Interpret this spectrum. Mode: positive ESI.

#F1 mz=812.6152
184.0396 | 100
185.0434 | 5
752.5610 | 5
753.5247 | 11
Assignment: Likely the lipid PC 38:3 (C46H86NO8P, [M+H]+). A better scan would help confirm this. Elutes at 21.3 min.
Assigned peaks: 184.0396: C11H6NO2+ | 752.5610: C43H79NO7P+ (loss of C3H8O)

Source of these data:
Organism: Homo sapiens
Instrument: LTQ Velos ETD
Clinical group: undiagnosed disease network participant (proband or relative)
Method: LC-MS/MS lipidomics positive mode
Material: blood plasma
Project: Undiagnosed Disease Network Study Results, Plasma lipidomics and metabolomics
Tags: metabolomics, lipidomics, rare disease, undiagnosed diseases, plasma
